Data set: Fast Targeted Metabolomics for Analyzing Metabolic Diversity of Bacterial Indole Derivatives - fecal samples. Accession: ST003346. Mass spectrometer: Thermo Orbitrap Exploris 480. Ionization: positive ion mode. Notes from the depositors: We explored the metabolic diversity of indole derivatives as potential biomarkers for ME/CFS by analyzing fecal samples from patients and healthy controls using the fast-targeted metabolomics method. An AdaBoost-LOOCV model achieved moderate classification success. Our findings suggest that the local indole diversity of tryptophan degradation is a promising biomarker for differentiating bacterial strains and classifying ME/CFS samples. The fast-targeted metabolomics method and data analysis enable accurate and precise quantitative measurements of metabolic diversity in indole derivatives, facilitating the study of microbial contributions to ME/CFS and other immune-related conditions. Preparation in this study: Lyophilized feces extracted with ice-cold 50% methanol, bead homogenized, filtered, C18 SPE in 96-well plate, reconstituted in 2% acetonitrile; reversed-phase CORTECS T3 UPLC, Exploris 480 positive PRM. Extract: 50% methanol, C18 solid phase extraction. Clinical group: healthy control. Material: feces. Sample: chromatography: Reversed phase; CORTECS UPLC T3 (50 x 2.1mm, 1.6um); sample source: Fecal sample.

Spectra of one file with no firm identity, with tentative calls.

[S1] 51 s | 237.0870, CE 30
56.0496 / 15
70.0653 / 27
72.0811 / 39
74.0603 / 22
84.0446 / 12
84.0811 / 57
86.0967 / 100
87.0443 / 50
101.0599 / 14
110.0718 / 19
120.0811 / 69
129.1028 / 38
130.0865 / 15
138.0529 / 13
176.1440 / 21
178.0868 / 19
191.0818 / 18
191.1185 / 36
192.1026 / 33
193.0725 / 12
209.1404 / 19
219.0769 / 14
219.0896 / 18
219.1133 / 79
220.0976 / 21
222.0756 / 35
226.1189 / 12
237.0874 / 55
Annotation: Ion formula probably C11H13N2O4+. A better scan would help confirm this.

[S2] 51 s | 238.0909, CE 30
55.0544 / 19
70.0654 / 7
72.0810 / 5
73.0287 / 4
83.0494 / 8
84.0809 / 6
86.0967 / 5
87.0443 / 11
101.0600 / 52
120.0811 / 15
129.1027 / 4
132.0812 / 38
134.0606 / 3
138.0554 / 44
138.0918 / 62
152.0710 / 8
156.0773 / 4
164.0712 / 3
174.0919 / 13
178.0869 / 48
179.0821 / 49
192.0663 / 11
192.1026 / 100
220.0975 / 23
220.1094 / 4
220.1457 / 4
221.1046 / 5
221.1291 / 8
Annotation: Ion formula probably C11H13N2O4+. What was isolated is the M+1 isotope of that ion. (p = 0.79)

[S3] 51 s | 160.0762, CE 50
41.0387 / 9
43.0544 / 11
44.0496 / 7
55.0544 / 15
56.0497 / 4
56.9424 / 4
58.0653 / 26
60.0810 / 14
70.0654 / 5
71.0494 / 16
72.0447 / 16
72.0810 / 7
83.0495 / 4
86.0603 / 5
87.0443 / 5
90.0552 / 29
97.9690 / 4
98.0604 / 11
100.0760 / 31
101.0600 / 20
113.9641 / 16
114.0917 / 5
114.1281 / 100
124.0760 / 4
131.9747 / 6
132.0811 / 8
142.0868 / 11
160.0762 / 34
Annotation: Ion formula C10H10NO+; adduct and structure open. A better scan would help confirm this.

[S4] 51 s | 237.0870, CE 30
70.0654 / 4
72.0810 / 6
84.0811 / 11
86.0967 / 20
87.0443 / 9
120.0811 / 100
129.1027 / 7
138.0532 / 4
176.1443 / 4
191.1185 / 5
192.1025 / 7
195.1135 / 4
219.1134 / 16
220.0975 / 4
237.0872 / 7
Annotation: Ion formula probably C11H13N2O4+. A better scan would help confirm this. (p = 0.86).
Peaks: 237.0872 C11H13N2O4+ precursor | 120.0811 C8H10N+ | 87.0443 C4H7O2+ | 84.0811 C5H10N+ | 70.0654 C4H8N+

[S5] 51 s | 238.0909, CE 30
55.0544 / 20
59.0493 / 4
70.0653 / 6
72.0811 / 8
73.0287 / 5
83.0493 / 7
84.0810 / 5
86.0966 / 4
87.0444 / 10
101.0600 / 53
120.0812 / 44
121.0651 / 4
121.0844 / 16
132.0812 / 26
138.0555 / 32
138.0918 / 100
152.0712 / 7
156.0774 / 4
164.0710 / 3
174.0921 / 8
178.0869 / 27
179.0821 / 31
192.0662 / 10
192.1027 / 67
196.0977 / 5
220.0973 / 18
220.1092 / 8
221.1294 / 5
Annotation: Ion formula probably C11H13N2O4+. What was isolated is the M+1 isotope of that ion. (p = 0.73)

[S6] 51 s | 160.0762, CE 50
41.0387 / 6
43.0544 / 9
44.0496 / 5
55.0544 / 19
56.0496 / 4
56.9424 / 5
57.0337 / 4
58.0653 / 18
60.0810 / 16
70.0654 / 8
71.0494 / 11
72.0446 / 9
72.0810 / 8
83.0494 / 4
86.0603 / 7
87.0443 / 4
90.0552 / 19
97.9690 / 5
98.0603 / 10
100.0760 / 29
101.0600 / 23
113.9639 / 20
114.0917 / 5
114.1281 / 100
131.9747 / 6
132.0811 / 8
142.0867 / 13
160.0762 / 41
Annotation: Ion formula C10H10NO+; adduct and structure open.

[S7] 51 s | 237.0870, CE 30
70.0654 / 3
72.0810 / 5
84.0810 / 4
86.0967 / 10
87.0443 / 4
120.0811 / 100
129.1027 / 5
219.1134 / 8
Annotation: Ion formula probably C11H13N2O4+. A better scan would help confirm this. (p = 0.87).
Peaks: 120.0811 C8H10N+ | 87.0443 C4H7O2+ | 84.0810 C5H10N+

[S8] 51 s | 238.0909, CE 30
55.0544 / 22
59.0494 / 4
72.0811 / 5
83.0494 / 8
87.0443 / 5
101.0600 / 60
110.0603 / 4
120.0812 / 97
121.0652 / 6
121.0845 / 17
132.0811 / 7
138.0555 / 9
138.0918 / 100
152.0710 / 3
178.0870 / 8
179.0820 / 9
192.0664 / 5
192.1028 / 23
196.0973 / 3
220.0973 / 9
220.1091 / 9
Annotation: Ion formula probably C11H13N2O4+. What was isolated is the M+1 isotope of that ion. (p = 0.78)

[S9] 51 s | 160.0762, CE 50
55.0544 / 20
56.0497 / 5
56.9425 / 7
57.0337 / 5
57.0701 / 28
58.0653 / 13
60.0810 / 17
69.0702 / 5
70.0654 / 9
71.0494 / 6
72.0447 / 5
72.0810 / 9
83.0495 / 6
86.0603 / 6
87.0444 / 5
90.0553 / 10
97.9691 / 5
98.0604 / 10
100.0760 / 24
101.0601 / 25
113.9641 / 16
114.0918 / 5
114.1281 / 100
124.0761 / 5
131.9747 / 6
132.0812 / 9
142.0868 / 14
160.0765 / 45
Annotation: Ion formula C10H10NO+; adduct and structure open.

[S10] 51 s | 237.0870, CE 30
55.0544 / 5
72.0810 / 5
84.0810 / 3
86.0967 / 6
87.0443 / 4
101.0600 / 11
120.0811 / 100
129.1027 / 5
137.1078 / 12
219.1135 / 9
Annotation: Ion formula probably C11H13N2O4+. A better scan would help confirm this. (p = 0.88).
Peaks: 137.1078 C8H13N2+ (loss of C3O4) | 120.0811 C8H10N+ | 101.0600 C5H9O2+ | 87.0443 C4H7O2+ | 55.0544 C4H7+

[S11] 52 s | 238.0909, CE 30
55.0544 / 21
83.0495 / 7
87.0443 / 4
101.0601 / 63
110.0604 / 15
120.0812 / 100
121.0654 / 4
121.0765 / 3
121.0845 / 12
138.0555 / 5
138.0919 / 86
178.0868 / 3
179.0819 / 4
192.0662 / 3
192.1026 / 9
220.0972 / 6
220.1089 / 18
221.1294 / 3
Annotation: Ion formula probably C11H13N2O4+. What was isolated is the M+1 isotope of that ion. (p = 0.84)

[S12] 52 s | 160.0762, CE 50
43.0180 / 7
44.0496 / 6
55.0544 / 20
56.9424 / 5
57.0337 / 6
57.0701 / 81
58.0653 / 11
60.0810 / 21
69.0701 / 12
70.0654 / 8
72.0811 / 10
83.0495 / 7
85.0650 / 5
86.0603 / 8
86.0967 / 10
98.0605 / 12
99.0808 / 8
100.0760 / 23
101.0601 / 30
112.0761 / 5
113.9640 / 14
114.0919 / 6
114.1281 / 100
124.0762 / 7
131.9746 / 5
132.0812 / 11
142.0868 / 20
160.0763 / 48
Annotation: Ion formula C10H10NO+; adduct and structure open.

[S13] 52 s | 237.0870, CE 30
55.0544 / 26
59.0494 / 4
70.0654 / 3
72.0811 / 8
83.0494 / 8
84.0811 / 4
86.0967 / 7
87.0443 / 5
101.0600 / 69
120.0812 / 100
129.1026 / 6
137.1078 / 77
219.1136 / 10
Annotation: Ion C11H13N2O4+, likely [M+H]+ of C11H12N2O4; structure open. (p = 0.75).
Peaks: 137.1078 C8H13N2+ (loss of C3O4) | 120.0812 C8H10N+ | 101.0600 C5H9O2+ | 87.0443 C4H7O2+ | 84.0811 C5H10N+ | 83.0494 C5H7O+ | 55.0544 C4H7+

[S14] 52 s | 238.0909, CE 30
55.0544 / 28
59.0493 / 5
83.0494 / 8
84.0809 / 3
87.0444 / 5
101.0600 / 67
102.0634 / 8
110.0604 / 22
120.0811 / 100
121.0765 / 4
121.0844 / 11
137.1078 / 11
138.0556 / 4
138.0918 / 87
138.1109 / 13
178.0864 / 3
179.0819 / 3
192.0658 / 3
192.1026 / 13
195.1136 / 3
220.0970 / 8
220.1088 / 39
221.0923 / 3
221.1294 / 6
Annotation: Ion formula probably C11H13N2O4+. What was isolated is the M+1 isotope of that ion. (p = 0.88)

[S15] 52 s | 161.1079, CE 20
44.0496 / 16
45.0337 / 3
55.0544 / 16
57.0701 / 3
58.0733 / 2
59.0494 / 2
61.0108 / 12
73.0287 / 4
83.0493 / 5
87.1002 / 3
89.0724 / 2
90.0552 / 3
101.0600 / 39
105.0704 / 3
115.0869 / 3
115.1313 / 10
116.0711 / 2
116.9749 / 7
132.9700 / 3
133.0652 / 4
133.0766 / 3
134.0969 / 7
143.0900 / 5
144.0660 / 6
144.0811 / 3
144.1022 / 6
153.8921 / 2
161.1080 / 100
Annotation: Losses from the precursor: HCN to 134.0969. Fragments with one fitting formula: 134.0969 C9H12N+, 133.0766 C8H9N2+, 105.0704 C8H9+, 57.0701 C4H9+, 55.0544 C4H7+. No formula scored well. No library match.

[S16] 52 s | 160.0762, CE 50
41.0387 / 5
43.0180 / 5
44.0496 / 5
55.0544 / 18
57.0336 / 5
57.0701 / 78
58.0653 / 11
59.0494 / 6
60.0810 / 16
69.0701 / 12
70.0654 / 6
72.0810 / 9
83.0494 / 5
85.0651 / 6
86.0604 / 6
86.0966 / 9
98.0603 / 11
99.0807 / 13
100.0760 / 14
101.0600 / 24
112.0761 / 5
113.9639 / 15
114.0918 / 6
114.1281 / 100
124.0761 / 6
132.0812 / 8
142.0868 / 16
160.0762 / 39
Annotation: Ion formula C10H10NO+; adduct and structure open. A better scan would help confirm this.

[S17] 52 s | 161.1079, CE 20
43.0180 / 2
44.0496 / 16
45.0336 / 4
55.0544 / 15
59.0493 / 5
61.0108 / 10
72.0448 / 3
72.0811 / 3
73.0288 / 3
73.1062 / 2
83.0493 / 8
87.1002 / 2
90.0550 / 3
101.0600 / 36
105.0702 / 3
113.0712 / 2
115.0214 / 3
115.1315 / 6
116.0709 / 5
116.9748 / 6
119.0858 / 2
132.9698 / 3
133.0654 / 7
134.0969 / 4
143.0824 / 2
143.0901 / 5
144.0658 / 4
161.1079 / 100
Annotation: Losses from the precursor: HCN to 134.0969. Fragments with one fitting formula: 134.0969 C9H12N+, 119.0858 C9H11+, 105.0702 C8H9+, 55.0544 C4H7+. No formula scored well. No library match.

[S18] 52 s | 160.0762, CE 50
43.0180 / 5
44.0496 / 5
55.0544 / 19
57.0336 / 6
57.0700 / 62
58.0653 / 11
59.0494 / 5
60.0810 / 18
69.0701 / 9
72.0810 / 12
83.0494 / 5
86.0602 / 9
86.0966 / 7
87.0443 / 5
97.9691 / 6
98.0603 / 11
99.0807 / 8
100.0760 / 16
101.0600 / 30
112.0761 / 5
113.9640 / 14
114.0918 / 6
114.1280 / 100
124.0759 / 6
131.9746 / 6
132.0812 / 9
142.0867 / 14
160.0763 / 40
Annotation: Ion formula probably C10H10NO+.

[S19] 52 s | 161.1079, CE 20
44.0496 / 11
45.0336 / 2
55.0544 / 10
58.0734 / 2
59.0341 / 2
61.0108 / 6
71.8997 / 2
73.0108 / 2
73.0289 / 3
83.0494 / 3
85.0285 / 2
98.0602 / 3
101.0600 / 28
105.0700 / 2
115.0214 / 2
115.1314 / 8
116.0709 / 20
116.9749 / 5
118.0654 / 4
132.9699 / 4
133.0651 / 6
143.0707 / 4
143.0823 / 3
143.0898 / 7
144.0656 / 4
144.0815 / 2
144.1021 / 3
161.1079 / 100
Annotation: Fragments with one fitting formula: 144.0815 C10H10N+, 118.0654 C8H8N+, 105.0700 C8H9+, 55.0544 C4H7+. No formula scored well. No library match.
